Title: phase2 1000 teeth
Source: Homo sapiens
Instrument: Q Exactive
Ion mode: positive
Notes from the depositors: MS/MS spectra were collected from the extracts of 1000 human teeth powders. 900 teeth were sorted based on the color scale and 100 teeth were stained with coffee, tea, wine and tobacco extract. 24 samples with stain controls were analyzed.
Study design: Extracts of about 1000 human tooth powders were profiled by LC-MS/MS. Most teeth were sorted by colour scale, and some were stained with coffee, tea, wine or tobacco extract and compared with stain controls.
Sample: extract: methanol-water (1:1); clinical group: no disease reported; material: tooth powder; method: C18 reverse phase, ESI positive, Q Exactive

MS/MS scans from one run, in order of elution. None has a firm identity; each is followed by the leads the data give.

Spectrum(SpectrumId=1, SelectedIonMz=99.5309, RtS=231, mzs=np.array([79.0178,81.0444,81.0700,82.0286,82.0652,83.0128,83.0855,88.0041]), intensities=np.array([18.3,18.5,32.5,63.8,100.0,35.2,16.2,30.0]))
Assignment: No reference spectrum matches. No formula scored well.

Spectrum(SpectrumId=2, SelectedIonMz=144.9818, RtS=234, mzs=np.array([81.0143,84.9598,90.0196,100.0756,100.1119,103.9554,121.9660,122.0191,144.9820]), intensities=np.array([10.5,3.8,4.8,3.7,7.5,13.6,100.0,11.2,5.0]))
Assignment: Likely inorganic or metal-containing ion. Confidence 0.80.

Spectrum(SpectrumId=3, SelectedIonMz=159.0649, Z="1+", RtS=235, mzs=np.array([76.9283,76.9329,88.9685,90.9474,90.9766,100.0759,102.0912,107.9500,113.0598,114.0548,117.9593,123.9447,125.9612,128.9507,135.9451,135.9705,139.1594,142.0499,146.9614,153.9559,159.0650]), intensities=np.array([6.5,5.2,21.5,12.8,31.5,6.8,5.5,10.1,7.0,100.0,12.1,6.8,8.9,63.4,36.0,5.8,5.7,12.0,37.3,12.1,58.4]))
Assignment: Likely inorganic or metal-containing ion. This scan alone may not settle the call. Confidence 0.78.

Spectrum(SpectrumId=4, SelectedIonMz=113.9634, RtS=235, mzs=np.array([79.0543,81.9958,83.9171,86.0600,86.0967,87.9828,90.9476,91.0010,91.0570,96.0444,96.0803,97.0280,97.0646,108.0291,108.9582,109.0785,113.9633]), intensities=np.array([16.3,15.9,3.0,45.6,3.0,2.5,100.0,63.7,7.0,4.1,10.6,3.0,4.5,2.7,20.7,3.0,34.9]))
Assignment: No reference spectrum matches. No formula scored well.

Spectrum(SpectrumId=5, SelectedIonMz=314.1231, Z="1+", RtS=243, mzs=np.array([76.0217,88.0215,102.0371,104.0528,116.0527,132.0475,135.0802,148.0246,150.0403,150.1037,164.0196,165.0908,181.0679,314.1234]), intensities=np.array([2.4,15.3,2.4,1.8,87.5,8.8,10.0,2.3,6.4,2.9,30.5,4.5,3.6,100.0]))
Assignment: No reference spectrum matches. Ranked ion formulas (unconfirmed): C15H24NO2S2+, score 0.81. The first would be C15H23NO2S2 as [M+H]+. Assuming C15H24NO2S2+: assigned ions: 181.0679 C10H13OS+, 165.0908 C10H13O2+, 164.0196 C5H10NOS2+, 150.0403 C5H12NS2+, 135.0802 C9H11O+, 132.0475 C5H10NOS+, 116.0527 C5H10NS+, 88.0215 C3H6NS+.

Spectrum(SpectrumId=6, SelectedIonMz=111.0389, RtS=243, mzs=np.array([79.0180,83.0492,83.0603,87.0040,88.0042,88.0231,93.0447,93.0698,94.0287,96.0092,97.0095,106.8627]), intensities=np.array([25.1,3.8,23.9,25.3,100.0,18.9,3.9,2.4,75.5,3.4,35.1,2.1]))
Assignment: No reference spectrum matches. No formula scored well.

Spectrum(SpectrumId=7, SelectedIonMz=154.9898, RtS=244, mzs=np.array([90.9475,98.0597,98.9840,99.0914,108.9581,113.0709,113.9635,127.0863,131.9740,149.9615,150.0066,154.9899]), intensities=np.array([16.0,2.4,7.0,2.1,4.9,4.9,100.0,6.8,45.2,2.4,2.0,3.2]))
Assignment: Likely inorganic or metal-containing ion. Confidence 0.80.

Spectrum(SpectrumId=8, SelectedIonMz=460.2604, Z="1+", RtS=246, mzs=np.array([91.0541,102.0912,116.1067,350.1876,352.2033,368.1982,442.2499,460.2604]), intensities=np.array([25.5,0.6,5.8,13.6,13.0,8.4,2.5,100.0]), label=["C7H7+","","C6H14NO+","C21H29KNO+","C21H31KNO+","C21H31KNO2+","C28H37KNO+","C28H39KNO2+ (precursor)"])
Assignment: Tentative composition C28H39KNO2+. This ion alone may not settle the call. Confidence 0.65.
